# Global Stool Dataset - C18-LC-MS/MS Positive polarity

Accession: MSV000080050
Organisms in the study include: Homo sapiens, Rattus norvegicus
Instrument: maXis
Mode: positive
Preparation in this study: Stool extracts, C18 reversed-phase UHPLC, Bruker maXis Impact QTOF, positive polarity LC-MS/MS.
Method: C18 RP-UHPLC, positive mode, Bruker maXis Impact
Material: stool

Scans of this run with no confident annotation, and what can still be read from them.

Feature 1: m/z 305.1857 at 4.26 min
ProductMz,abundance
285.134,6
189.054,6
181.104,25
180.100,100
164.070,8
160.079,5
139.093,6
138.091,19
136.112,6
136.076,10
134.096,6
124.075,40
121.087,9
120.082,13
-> Best ion formula, uncertain: C17H25N2O3+. This scan alone may not settle the call. (p = 0.70).
Fragment ions: 189.054 C11H9O3+; 180.100 C10H14NO2+; 164.070 C9H10NO2+; 138.091 C8H12NO+; 136.112 C9H14N+; 136.076 C8H10NO+; 134.096 C9H12N+; 124.075 C7H10NO+; 121.087 C5H13O3+; 120.082 C8H10N+

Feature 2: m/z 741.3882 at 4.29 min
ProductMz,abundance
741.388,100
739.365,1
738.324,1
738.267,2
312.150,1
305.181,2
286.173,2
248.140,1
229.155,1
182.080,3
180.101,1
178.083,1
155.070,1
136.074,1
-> Best ion formula, uncertain: C36H53N8O9+. This scan alone may not settle the call. (p = 0.58).
Fragment ions: 741.388 precursor; 286.173 C8H24N5O6+; 248.140 C13H18N3O2+; 229.155 C11H21N2O3+; 155.070 C8H11O3+
Structure candidates for C36H52N8O9 [M+H]+, most likely first: CCC(C)C(NC(=O)C1CCCN1C(=O)CNC(=O)C1CCCN1C(=O)C(N)Cc1ccccc1)C(=O)N1CCCC1C(=O)NC(CC(N)=O)C(=O)O, p=0.36; something else, p=0.64

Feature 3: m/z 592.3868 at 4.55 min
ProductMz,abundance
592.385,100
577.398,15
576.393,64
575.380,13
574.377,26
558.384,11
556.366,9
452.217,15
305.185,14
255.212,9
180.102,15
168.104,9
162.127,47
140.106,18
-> Precursor loses H2O to 574.377, 2 H2O to 556.366. Candidate ion formulas, none certain: C33H54NO8+, score 0.81. Assuming C33H54NO8+: assigned ions: 574.377 C33H52NO7+, 556.366 C33H50NO6+, 255.212 C19H27+, 180.102 C10H14NO2+, 162.127 C11H16N+, 140.106 C8H14NO+. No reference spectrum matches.

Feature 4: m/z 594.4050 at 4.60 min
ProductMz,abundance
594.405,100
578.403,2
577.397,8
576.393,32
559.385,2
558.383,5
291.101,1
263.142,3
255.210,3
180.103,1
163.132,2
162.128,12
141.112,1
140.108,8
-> Ion C33H56NO8+, likely [M+H]+ of C33H55NO8; structure open. Class: Steroids and steroid derivatives. (p = 0.90).
Fragment ions: 594.405 precursor; 576.393 C33H54NO7+ (loss of H2O); 558.383 C33H52NO6+ (loss of 2 H2O); 291.101 C19H15O3+; 263.142 C19H19O+; 255.210 C19H27+; 180.103 C10H14NO2+; 162.128 C11H16N+; 140.108 C8H14NO+

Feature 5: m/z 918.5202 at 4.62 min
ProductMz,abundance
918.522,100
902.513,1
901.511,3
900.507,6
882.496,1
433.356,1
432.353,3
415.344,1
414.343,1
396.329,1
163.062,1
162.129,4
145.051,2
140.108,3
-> Precursor loses H2O to 900.507, 2 H2O to 882.496. Low-mass fragments fit 140.108 C8H14NO+. No formula scored well. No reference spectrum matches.

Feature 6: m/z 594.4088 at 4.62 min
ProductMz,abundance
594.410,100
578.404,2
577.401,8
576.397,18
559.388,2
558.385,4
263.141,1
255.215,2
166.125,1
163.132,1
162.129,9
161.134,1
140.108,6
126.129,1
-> Precursor loses H2O to 576.397, 2 H2O to 558.385. No formula scored well. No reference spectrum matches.

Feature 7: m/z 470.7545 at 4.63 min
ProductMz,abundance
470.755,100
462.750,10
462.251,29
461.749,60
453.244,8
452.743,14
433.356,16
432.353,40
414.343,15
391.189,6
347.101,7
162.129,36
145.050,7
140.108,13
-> Precursor loses H2O to 452.743. No formula scored well. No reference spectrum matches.

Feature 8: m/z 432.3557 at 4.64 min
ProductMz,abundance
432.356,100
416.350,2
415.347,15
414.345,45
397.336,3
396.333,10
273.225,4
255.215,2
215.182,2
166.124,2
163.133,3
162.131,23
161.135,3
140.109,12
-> Precursor loses H2O to 414.345, 2 H2O to 396.333. No formula scored well. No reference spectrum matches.

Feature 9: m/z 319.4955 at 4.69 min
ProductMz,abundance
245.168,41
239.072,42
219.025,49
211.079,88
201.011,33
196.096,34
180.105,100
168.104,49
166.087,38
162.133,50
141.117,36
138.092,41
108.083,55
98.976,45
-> Low-mass fragments fit 108.083 C7H10N+. No formula scored well. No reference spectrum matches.

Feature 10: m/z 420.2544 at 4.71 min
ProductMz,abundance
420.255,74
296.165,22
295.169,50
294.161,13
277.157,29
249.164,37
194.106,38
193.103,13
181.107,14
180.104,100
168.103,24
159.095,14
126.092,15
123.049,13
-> Best ion formula, uncertain: C22H34N3O5+. This scan alone may not settle the call. (p = 0.73).
Fragment ions: 420.255 precursor; 296.165 C19H22NO2+; 295.169 C20H23O2+; 249.164 C19H21+; 193.103 C15H13+; 180.104 C10H14NO2+; 168.103 C9H14NO2+; 126.092 C7H12NO+

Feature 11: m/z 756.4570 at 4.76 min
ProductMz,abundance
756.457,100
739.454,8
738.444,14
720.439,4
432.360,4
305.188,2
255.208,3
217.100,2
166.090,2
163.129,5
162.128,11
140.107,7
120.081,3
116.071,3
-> Precursor loses H2O to 738.444, 2 H2O to 720.439. Low-mass fragments fit 116.071 C5H10NO2+. No formula scored well. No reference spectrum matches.

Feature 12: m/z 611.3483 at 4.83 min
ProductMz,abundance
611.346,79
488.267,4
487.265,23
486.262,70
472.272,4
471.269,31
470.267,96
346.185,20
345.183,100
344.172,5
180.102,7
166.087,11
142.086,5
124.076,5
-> Best ion formula, uncertain: C33H47N4O7+. (p = 0.64).
Fragment ions: 611.346 precursor; 344.172 C16H26NO7+; 180.102 C10H14NO2+; 166.087 C9H12NO2+; 142.086 C7H12NO2+; 124.076 C7H10NO+

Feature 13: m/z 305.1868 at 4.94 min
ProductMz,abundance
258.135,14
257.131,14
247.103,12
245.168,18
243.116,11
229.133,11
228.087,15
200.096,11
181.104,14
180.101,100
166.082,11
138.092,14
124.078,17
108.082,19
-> Best ion formula, uncertain: C17H25N2O3+. This scan alone may not settle the call. (p = 0.69).
Fragment ions: 257.131 C15H17N2O2+ (loss of C2H8O); 229.133 C14H17N2O+ (loss of C3H8O2); 180.101 C10H14NO2+; 138.092 C8H12NO+; 108.082 C7H10N+

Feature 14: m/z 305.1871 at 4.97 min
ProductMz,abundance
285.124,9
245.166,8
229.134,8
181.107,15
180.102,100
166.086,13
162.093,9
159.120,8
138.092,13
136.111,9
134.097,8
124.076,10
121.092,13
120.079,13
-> Best ion formula, uncertain: C17H25N2O3+. This scan alone may not settle the call. (p = 0.72).
Fragment ions: 245.166 C15H21N2O+ (loss of C2H4O2); 229.134 C14H17N2O+ (loss of C3H8O2); 180.102 C10H14NO2+; 166.086 C9H12NO2+; 162.093 C10H12NO+; 138.092 C8H12NO+; 136.111 C9H14N+; 134.097 C9H12N+; 124.076 C7H10NO+; 120.079 C8H10N+

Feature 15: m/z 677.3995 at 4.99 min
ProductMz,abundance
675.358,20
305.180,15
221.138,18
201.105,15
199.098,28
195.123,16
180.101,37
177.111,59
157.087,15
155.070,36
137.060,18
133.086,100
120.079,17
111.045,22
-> Low-mass fragments fit 111.045 C6H7O2+. No formula scored well. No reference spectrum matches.
